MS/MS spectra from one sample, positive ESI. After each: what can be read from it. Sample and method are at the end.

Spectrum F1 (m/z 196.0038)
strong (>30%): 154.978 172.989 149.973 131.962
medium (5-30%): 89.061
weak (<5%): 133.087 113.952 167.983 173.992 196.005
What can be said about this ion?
Likely inorganic or metal-containing ion. Retention 679 s.

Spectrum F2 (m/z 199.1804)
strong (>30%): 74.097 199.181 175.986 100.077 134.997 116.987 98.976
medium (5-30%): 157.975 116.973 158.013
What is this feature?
Low-mass fragments fit 100.077 C5H10NO+. No confident formula. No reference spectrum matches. Retention 686 s.

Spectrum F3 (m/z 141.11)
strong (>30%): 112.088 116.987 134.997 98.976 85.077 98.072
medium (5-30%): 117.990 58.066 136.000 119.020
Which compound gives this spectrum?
No confident formula. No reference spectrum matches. Retention 695 s.

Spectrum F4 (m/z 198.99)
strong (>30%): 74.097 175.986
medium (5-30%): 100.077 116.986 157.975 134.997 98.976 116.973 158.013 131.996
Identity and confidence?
No confident formula. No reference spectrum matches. Retention 687 s.

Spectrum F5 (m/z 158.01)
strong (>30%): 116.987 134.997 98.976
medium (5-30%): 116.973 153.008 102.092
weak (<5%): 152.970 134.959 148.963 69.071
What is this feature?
Likely inorganic or metal-containing ion. Retention 687 s.

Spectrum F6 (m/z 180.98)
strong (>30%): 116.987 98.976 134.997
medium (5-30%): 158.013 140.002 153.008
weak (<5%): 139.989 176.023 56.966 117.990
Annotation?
Probably not a sample metabolite as such: calcium adduct ion, CaC4H3N3O3+. Retention 701 s.

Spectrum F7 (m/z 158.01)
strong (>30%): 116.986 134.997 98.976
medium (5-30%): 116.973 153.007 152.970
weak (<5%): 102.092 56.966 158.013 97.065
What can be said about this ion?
Likely inorganic or metal-containing ion. Retention 708 s.

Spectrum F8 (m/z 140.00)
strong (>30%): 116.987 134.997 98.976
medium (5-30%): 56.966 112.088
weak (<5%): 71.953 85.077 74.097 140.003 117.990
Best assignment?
Likely inorganic or metal-containing ion. Retention 704 s.

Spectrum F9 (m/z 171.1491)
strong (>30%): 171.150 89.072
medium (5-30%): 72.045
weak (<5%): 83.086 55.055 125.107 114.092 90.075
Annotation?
Low-mass fragments fit 89.072 C3H9N2O+, 83.086 C6H11+. No confident formula. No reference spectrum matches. Retention 688 s.

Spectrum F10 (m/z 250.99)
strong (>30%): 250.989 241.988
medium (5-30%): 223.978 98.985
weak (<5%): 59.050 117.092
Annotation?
Likely inorganic or metal-containing ion. Retention 692 s.

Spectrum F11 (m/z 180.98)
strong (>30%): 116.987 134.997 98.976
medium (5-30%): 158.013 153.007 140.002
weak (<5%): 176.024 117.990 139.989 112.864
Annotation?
Probably not a sample metabolite as such: calcium adduct ion, CaC4H3N3O3+. Retention 712 s.

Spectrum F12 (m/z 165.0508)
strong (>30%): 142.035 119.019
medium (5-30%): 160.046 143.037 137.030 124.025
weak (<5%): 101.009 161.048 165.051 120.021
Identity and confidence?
Probably not a sample metabolite as such: magnesium adduct ion, MgC6H9N2O2+. Retention 705 s.

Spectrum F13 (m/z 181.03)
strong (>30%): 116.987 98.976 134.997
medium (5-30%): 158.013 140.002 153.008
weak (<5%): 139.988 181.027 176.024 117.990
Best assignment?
Probably not a sample metabolite as such: calcium adduct ion, CaC9H10Na+. Retention 703 s.

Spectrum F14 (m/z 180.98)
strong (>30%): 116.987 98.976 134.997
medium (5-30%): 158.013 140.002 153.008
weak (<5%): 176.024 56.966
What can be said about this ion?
Probably not a sample metabolite as such: calcium adduct ion, CaC4H3N3O3+. Retention 680 s.

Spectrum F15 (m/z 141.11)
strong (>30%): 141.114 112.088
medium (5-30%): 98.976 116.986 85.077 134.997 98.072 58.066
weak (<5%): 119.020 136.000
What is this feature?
No confident formula. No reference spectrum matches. Retention 706 s.

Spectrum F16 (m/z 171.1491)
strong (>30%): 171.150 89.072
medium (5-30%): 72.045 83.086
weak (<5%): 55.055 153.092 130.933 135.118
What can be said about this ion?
Low-mass fragments fit 89.072 C3H9N2O+, 83.086 C6H11+. No confident formula. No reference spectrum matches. Retention 709 s.

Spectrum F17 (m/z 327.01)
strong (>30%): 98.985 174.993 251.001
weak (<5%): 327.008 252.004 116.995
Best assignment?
No confident formula. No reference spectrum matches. Retention 681 s.

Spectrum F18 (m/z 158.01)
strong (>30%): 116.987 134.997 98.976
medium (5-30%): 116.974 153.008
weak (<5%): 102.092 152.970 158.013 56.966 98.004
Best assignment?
Likely inorganic or metal-containing ion. Retention 697 s.

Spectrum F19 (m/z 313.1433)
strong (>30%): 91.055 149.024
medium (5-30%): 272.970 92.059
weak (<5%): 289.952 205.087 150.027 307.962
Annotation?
Low-mass fragments fit 91.055 C7H7+. No confident formula. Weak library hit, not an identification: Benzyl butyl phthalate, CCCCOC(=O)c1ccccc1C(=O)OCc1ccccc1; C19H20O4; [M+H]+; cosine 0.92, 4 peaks. Retention 677 s.

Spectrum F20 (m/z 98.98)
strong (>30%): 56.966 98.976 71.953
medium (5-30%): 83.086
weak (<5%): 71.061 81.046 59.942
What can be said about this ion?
Likely inorganic or metal-containing ion. Retention 691 s.

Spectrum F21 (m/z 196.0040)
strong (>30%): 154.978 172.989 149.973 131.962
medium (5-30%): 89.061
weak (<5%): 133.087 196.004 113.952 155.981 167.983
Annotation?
Likely inorganic or metal-containing ion. Retention 700 s.

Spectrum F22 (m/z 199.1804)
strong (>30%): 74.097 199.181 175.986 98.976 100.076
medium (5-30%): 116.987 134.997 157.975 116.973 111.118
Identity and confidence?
Low-mass fragments fit 111.118 C8H15+, 100.076 C5H10NO+. No confident formula. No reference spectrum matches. Retention 707 s.

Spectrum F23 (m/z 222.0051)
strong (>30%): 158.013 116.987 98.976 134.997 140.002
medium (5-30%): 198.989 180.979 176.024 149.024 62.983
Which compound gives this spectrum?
Probably not a sample metabolite as such: calcium adduct ion, CaC6H9NO4Na+. Retention 685 s.

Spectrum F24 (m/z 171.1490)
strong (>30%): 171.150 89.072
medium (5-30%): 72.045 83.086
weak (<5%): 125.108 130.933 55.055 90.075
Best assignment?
Low-mass fragments fit 89.072 C3H9N2O+, 83.086 C6H11+. No confident formula. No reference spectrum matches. Retention 678 s.

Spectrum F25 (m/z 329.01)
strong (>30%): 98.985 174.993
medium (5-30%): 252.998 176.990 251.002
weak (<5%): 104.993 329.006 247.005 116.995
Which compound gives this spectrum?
No confident formula. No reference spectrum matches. Retention 703 s.

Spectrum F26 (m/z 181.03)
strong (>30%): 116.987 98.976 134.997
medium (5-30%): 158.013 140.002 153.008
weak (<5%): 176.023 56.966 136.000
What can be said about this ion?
Probably not a sample metabolite as such: calcium adduct ion, CaC9H10Na+. Retention 693 s.

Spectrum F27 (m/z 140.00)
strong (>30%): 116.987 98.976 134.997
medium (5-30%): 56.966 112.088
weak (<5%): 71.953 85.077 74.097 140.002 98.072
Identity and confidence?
Likely inorganic or metal-containing ion. Retention 683 s.

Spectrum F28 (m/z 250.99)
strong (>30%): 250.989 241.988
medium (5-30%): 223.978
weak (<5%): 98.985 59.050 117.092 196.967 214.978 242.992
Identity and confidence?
Likely inorganic or metal-containing ion. Retention 682 s.

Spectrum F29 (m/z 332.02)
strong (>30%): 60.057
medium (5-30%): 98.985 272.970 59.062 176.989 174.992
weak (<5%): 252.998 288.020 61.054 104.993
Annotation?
No confident formula. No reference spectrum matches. Retention 693 s.

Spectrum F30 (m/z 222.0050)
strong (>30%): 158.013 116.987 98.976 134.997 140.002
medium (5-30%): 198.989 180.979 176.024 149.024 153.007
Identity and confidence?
Probably not a sample metabolite as such: calcium adduct ion, CaC6H9NO4Na+. Retention 706 s.

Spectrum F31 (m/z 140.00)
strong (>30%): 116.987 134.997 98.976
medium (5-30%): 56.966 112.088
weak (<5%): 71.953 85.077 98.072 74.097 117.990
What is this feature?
Likely inorganic or metal-containing ion. Retention 694 s.

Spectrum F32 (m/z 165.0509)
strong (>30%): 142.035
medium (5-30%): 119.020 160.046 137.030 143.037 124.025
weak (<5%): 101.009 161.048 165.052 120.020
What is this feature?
Probably not a sample metabolite as such: magnesium adduct ion, MgC6H9N2O2+. Retention 695 s.

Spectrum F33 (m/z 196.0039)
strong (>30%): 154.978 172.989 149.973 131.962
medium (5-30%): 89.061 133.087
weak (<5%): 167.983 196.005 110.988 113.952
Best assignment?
Likely inorganic or metal-containing ion. Retention 690 s.

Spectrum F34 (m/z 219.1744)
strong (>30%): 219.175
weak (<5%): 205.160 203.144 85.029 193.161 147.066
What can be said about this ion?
No confident formula. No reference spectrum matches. Retention 698 s.

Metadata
MS platform: Q Exactive
Preparation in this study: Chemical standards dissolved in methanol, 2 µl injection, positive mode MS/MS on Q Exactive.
Run details: material: chemical standards of root exudate compounds; method: positive mode MS/MS, Q Exactive, 2 µl injection; extract: methanol; run type: standard
Title: Library of exudate compounds
